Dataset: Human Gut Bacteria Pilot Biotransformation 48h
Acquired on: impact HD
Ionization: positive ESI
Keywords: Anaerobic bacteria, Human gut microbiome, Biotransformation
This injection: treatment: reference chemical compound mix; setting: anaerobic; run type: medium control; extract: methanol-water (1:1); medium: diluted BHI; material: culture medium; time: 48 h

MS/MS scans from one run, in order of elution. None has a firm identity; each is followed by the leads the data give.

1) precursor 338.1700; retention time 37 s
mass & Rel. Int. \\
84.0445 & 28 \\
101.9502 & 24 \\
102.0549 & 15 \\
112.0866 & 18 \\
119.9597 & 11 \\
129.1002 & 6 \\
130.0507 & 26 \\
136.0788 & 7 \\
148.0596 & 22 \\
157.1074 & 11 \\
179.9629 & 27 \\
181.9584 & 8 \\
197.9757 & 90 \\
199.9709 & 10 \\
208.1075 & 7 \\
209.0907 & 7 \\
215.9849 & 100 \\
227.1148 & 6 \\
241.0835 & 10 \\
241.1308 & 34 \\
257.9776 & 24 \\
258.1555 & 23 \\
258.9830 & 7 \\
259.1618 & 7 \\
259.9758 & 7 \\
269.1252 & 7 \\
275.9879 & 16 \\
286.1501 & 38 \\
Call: By mass alone: 130.0507 C5H8NO3+, 102.0549 C4H8NO2+, 84.0445 C4H6NO+. Possible markers: 84.0445 (glutamate or glutamine fragment). No confident formula. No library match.

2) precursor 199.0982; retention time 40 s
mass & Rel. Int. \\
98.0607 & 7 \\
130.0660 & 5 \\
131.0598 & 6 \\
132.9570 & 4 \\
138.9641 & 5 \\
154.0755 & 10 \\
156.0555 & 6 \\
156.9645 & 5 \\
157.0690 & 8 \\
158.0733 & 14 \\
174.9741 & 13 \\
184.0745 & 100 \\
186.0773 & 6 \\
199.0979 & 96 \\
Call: By mass alone: 130.0660 C9H8N+. Ranked ion formulas (unconfirmed): C11H11N4+, score 0.36. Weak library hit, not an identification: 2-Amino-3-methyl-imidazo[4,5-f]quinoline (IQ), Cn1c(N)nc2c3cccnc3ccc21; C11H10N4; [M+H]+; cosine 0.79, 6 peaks.

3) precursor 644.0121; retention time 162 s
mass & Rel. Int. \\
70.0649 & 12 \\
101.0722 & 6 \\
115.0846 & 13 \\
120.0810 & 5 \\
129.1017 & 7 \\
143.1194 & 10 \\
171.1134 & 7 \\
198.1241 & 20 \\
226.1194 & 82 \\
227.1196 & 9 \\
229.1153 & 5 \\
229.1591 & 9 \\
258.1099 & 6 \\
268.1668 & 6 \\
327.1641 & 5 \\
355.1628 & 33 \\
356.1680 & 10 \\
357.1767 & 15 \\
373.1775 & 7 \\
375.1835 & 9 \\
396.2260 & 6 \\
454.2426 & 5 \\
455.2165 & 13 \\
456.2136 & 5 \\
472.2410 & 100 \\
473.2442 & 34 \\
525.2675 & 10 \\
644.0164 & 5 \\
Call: By mass alone: 143.1194 C7H15N2O+, 120.0810 C8H10N+, 101.0722 C4H9N2O+, 70.0649 C4H8N+. No confident formula. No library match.

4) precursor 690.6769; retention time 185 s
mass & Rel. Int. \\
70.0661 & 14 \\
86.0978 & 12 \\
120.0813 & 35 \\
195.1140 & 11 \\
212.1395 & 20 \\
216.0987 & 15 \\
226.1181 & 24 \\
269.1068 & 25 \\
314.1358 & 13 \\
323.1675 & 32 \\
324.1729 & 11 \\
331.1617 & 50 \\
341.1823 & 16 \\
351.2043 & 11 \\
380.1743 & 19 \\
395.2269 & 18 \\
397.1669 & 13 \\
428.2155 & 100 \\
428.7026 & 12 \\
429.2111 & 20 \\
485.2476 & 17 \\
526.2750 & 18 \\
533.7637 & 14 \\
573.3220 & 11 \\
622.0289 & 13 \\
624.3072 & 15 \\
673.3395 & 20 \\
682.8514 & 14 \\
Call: By mass alone: 120.0813 C8H10N+, 86.0978 C5H12N+, 70.0661 C4H8N+. Possible markers: 120.0813 (phenylalanine immonium). No confident formula. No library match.

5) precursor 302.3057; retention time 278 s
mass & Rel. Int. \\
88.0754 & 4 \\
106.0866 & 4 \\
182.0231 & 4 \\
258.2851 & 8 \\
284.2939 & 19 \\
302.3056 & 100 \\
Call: C18H40NO2+; most likely C18H39NO2 as [M+H]+. No structure assigned.
Peaks:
  88.0754: C4H10NO+
  106.0866: C4H12NO2+ (C14H28 lost)
  284.2939: C18H38NO+ (H2O lost)
  302.3056: C18H40NO2+ (precursor)
Chance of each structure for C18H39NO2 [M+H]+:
  2,2'-(Tetradecylimino)diethanol, CCCCCCCCCCCCCCN(CCO)CCO 0.38
  something else 0.62

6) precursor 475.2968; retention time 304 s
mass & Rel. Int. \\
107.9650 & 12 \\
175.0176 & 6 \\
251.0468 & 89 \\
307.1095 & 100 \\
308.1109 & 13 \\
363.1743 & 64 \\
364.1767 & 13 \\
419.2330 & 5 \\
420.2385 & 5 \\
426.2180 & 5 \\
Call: C28H44O4P+; most likely C28H43O4P as [M+H]+. No structure assigned. Class: Organic phosphoric acids and derivatives.
Peaks:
  251.0468: C12H12O4P+
  307.1095: C16H20O4P+ (C12H24 lost)
  363.1743: C20H28O4P+ (C8H16 lost)
  419.2330: C24H36O4P+ (C4H8 lost)
Chance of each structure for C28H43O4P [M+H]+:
  bis(2,4-ditert-butylphenyl) hydrogen phosphate, CC(C)(C)c1ccc(OP(=O)(O)Oc2ccc(C(C)(C)C)cc2C(C)(C)C)c(C(C)(C)C)c1 0.30
  bis(2,6-ditert-butylphenyl) hydrogen phosphate, CC(C)(C)c1cccc(C(C)(C)C)c1OP(=O)(O)Oc1c(C(C)(C)C)cccc1C(C)(C)C 0.07
  CC(C)(C)CC(C)(C)c1ccc(OP(=O)(O)Oc2ccc(C(C)(C)CC(C)(C)C)cc2)cc1 0.04
  bis(3,5-ditert-butylphenyl) hydrogen phosphate, CC(C)(C)c1cc(OP(=O)(O)Oc2cc(C(C)(C)C)cc(C(C)(C)C)c2)cc(C(C)(C)C)c1 0.03
  something else 0.56

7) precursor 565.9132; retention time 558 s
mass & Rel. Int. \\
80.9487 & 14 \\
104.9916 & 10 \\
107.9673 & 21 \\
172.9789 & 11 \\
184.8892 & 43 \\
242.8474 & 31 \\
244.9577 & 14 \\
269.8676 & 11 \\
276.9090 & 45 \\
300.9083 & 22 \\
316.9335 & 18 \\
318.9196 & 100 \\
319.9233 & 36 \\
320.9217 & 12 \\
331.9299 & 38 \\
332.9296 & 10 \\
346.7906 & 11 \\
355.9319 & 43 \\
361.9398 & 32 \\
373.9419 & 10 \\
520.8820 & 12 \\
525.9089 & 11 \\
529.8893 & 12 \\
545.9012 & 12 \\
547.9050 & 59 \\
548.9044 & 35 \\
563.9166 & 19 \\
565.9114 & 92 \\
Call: Reads as inorganic or metal-containing ion.
